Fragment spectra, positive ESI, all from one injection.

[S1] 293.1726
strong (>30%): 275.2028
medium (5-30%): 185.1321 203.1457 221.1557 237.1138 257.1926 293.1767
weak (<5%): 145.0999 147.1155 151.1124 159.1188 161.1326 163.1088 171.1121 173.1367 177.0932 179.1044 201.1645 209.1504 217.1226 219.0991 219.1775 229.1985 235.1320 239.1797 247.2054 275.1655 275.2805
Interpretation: Best ion formula, uncertain: C17H25O4+. A better scan would help confirm this. Some main peaks are unassigned, so the spectrum may be mixed. tR 1108 s.

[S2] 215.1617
strong (>30%): 127.1117 [C8H15O+] 157.0360 159.0310 161.1307 179.1438 [C12H19O+] 197.1538 [C12H21O2+]
medium (5-30%): 71.0489 [C4H7O+] 81.0701 [C6H9+] 83.0857 [C6H11+] 98.9793 109.1011 [C8H13+] 119.0919 137.1332 [C10H17+] 140.9978 141.9954 151.1028 151.1460 155.1452 [C10H19O+] 155.9969 157.0182 158.0207 169.0762 169.1558 174.0722 177.0997 179.1650 187.0903 197.0854
Interpretation: Best ion formula, uncertain: C12H23O3+. A better scan would help confirm this. Confidence 0.67. tR 1106 s.

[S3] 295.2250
strong (>30%): 277.2178 [C18H29O2+] 295.2288 [C18H31O3+ precursor]
medium (5-30%): 123.0785 135.1169 [C10H15+] 147.1212 149.1348 [C11H17+] 231.2093 [C17H27+] 241.1935 [C18H25+] 249.2212 [C17H29O+] 259.2081 [C18H27O+]
weak (<5%): 109.1026 121.1008 125.0956 133.1032 [C10H13+] 137.0977 139.1123 [C9H15O+] 151.1147 153.1297 159.1153 161.1303 163.1463 171.1043 173.1345 175.1474 [C13H19+] 179.1422 185.1298 217.2000 223.1698
Interpretation: Ion C18H31O3+, likely [M+H]+ of C18H30O3; structure open. Confidence 0.79. tR 1108 s.

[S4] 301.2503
strong (>30%): 283.2430 [C21H31+] 301.2538 [C21H33O+ precursor]
medium (5-30%): 109.1014 [C8H13+] 149.1322 [C11H17+] 173.1284 175.1485 [C13H19+] 187.1478 [C14H19+] 255.2040 283.0609 283.1274 283.1434
weak (<5%): 133.0710 133.1021 135.1177 [C10H15+] 161.1365 170.0665 189.1277 [C13H17O+] 189.1683 201.1657 [C15H21+] 227.1733 229.1927 231.1887 240.2379 241.1841 255.0983 265.2220 283.2051 284.2275
Interpretation: Ion C21H33O+, likely [M+H]+ of C21H32O; structure open. A better scan would help confirm this. Confidence 0.73. tR 1106 s.
Possible structures (probability): 11% 5alpha-Pregn-2-en-20-one, CC(=O)C1CCC2C3CCC4CC=CCC4(C)C3CCC12C as [M+H]+ | 8% CC1(C)CCCC2(C)C1=CCC1C3CCC(=O)C3(C)CCC12 as [M+H]+ | 5% 3alpha-hydroxy-5alpha-pregnan-20-one, CC(=O)C1CCC2C3CCC4CC(O)CCC4(C)C3CCC12C as [M+H-H2O]+ | 76% not listed

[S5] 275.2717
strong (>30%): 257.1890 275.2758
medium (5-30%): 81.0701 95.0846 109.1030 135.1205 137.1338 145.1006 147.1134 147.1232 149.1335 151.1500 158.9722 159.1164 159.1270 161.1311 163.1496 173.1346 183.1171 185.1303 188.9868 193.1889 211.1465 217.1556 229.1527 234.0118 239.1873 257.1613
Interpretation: Best ion formula, uncertain: C20H35+. A better scan would help confirm this. tR 1108 s.

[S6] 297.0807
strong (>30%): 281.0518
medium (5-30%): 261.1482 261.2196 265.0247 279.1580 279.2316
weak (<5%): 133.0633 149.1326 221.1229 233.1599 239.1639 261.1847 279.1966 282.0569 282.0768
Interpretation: Likely siloxane background ion. Confidence 0.95. tR 1107 s.

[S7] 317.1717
strong (>30%): 299.1636 [C17H24NaO3+] 317.1728 [C17H26NaO4+ precursor]
medium (5-30%): 253.1969 271.2061 299.1984
weak (<5%): 276.0559 299.1345 299.2433
Interpretation: Best ion formula, uncertain: C17H26NaO4+. Confidence 0.65. tR 1104 s.
Possible structures for C17H26O4 [M+Na]+ (probability): 12% 2-decyl-4,6-dihydroxybenzoic acid, CCCCCCCCCCc1cc(O)cc(O)c1C(=O)O | 8% CCCCCCCCCc1cc(OC)cc(O)c1C(=O)O (in silico) | 7% 4-decyl-2,3-dihydroxybenzoic acid, CCCCCCCCCCc1ccc(C(=O)O)c(O)c1O | 4% 2-hydroxy-6-(10-hydroxydecyl)benzoic acid, O=C(O)c1c(O)cccc1CCCCCCCCCCO | 3% 3-decyl-2,6-dihydroxybenzoic acid, CCCCCCCCCCc1ccc(O)c(C(=O)O)c1O | 66% not listed

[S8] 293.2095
strong (>30%): 275.2019 [C18H27O2+] 293.2124 [C18H29O3+ precursor]
medium (5-30%): 185.1314 203.1422 [C14H19O+] 219.1770 [C15H23O+] 221.1547 [C14H21O2+] 239.1778 [C18H23+] 257.1893 [C18H25O+]
weak (<5%): 133.1031 147.1166 149.0984 159.1188 [C12H15+] 161.1302 163.1088 173.1350 201.1701 205.1588 [C14H21O+] 237.1101 247.2075 [C17H27O+] 275.1566
Interpretation: Ion C18H29O3+, likely [M+H]+ of C18H28O3; structure open. Confidence 0.79. tR 1105 s.

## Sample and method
MS platform: TripleTOF 5600
This injection: treatment: 1 M NaCl (optimal); material: culture medium; run type: medium control; method: TripleTOF 5600+ positive, Phenyl-Hexyl nanoLC
Dataset: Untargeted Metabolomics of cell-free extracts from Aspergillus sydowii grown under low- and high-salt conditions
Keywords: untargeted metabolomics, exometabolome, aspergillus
